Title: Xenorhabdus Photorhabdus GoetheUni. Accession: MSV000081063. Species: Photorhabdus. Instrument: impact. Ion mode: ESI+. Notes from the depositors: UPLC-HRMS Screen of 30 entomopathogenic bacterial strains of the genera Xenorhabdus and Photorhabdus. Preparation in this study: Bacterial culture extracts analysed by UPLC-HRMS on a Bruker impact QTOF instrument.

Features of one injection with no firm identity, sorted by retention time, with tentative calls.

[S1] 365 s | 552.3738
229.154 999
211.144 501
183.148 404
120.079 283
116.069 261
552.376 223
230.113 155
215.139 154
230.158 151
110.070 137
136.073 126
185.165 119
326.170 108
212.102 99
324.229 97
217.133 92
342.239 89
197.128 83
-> Best ion formula, uncertain: C28H50N5O6+.
Ranked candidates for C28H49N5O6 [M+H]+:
- CCC(C)C(N)C(=O)N1CCCC1C(=O)NC(C(=O)N1CCCC1C(=O)NC(C(=O)O)C(C)CC)C(C)CC (in silico): 0.16
- none of these: 0.84
Peak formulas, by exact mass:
- 110.070 = C5H8N3+
- 116.069 = C5H10NO2+
- 120.079 = C8H10N+
- 136.073 = C8H10NO+
- 183.148 = C10H19N2O+
- 185.165 = C10H21N2O+
- 197.128 = C10H17N2O2+
- 212.102 = C9H14N3O3+
- 217.133 = C13H17N2O+
- 326.170 = C15H24N3O5+
- 552.376 = C28H50N5O6+ precursor

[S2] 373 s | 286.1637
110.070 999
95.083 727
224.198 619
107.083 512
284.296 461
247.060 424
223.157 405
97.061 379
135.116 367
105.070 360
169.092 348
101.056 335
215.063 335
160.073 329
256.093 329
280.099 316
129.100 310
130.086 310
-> The ion is C14H24NO5+. Another ion of the same compound would help confirm this.

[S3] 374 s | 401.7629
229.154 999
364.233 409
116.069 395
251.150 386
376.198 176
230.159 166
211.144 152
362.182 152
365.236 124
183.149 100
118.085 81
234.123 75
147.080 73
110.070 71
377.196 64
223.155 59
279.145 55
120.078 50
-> Fragments with one fitting formula: 118.085 C5H12NO2+, 116.069 C5H10NO2+.

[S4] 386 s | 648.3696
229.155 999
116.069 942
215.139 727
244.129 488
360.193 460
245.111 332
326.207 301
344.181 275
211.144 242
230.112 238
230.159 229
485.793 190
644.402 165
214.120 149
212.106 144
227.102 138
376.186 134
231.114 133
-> Tentative formulas, best first: C33H55NNaO10+ 0.09. Fragments with one fitting formula: 116.069 C5H10NO2+.

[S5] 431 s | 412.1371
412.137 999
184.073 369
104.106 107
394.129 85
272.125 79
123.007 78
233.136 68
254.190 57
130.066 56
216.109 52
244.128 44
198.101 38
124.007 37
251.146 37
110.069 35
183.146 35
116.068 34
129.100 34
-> Tentative formulas, best first: C19H24ClFN3O4+ 0.74. The first would be C19H23ClFN3O4 as [M+H]+. If C19H24ClFN3O4+: peaks explained: 394.129 C19H22ClFN3O3+, 254.190 C18H24N+, 216.109 C12H14N3O+, 183.146 C10H19N2O+, 129.100 C6H13N2O+, 116.068 C5H10NO2+, 110.069 C5H8N3+, 104.106 C5H14NO+.

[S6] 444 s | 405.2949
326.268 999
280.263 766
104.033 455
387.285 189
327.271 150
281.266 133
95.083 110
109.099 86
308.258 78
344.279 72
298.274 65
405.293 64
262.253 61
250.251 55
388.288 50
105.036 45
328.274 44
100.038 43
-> Ion C20H41N2O6+, likely [M+H]+ of C20H40N2O6; structure open.
Peak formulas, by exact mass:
- 100.038 = C4H6NO2+
- 104.033 = C3H6NO3+
- 109.099 = C8H13+
- 250.251 = C17H32N+
- 262.253 = C18H32N+
- 280.263 = C18H34NO+
- 298.274 = C18H36NO2+
- 308.258 = C19H34NO2+
- 326.268 = C19H36NO3+
- 344.279 = C19H38NO4+
- 387.285 = C20H39N2O5+
- 405.293 = C20H41N2O6+ precursor

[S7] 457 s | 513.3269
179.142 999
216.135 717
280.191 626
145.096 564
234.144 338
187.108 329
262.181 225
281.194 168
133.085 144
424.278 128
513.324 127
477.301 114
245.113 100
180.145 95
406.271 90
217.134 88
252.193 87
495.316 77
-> Neutral losses: 2 H2O to 477.301.

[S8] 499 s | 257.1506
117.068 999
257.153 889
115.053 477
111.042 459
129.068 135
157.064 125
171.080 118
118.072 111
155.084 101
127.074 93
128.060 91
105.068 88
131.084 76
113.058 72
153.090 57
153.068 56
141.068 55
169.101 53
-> Best ion formula, uncertain: C17H21O2+. Another ion of the same compound would help confirm this.
Peak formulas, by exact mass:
- 105.068 = C8H9+
- 111.042 = C6H7O2+
- 113.058 = C6H9O2+
- 115.053 = C9H7+
- 117.068 = C9H9+
- 127.074 = C7H11O2+
- 129.068 = C10H9+
- 131.084 = C10H11+
- 141.068 = C11H9+
- 153.068 = C12H9+
- 153.090 = C9H13O2+
- 155.084 = C12H11+
- 157.064 = C11H9O+
- 169.101 = C13H13+
- 171.080 = C12H11O+
- 257.153 = C17H21O2+ precursor

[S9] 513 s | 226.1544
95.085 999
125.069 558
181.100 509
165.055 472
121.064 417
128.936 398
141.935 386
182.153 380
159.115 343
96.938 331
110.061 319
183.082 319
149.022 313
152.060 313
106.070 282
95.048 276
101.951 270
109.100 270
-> Not annotated.

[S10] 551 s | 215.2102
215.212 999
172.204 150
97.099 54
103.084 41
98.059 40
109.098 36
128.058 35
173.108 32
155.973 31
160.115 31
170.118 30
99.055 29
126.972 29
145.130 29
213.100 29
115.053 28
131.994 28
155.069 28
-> Tentative formulas, best first: C12H27N2O+ 0.16. Neutral losses: HNCO to 172.204. Fragments with one fitting formula: 172.204 C11H26N+, 103.084 C4H11N2O+, 97.099 C7H13+.

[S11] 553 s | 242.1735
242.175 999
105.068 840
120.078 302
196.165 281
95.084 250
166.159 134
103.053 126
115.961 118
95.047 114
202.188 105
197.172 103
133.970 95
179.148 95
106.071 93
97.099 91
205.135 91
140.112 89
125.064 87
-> Best ion formula, uncertain: C13H24NO3+.
Peak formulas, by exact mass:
- 95.047 = C6H7O+
- 95.084 = C7H11+
- 97.099 = C7H13+
- 103.053 = C8H7+
- 105.068 = C8H9+
- 120.078 = C8H10N+
- 242.175 = C13H24NO3+ precursor

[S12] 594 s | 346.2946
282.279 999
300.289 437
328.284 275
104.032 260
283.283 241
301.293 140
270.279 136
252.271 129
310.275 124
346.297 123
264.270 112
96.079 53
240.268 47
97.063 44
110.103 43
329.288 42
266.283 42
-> Best ion formula, uncertain: C19H40NO4+. This spectrum alone may not be enough to confirm it.
Peak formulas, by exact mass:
- 97.063 = C6H9O+
- 240.268 = C16H34N+
- 266.283 = C18H36N+
- 270.279 = C17H36NO+
- 282.279 = C18H36NO+
- 300.289 = C18H38NO2+
- 328.284 = C19H38NO3+

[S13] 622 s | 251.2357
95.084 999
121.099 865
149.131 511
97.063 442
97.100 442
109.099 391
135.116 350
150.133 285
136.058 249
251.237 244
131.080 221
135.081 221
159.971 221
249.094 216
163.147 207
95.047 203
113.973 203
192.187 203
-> Best ion formula, uncertain: C17H31O+.
Peak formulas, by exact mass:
- 95.047 = C6H7O+
- 95.084 = C7H11+
- 97.063 = C6H9O+
- 97.100 = C7H13+
- 109.099 = C8H13+
- 121.099 = C9H13+
- 135.116 = C10H15+
- 149.131 = C11H17+
- 163.147 = C12H19+
- 251.237 = C17H31O+ precursor

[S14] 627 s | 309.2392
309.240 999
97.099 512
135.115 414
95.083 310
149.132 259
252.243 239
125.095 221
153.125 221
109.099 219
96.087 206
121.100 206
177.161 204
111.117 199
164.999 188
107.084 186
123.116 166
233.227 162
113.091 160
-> Best ion formula, uncertain: C19H33O3+. This spectrum alone may not be enough to confirm it.
Peak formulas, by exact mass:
- 95.083 = C7H11+
- 97.099 = C7H13+
- 107.084 = C8H11+
- 109.099 = C8H13+
- 111.117 = C8H15+
- 121.100 = C9H13+
- 123.116 = C9H15+
- 125.095 = C8H13O+
- 135.115 = C10H15+
- 149.132 = C11H17+
- 153.125 = C10H17O+
- 177.161 = C13H21+
- 233.227 = C17H29+
- 309.240 = C19H33O3+ precursor

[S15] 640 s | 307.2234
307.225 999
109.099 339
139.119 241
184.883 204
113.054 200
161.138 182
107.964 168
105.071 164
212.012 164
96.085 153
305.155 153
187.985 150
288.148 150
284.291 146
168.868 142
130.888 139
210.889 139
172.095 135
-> Best ion formula, uncertain: C19H31O3+. This spectrum alone may not be enough to confirm it. Some main peaks are unassigned, so the spectrum may be mixed.

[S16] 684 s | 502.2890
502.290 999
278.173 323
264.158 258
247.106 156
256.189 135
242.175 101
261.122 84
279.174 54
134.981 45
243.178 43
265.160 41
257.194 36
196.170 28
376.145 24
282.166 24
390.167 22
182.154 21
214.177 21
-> Best ion formula, uncertain: C27H40N3O6+.
Peak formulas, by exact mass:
- 182.154 = C11H20NO+
- 196.170 = C12H22NO+
- 214.177 = C12H24NO2+
- 247.106 = C13H15N2O3+
- 256.189 = C14H26NO3+
- 264.158 = C15H22NO3+
- 278.173 = C16H24NO3+
- 376.145 = C18H22N3O6+
- 390.167 = C19H24N3O6+
- 502.290 = C27H40N3O6+ precursor
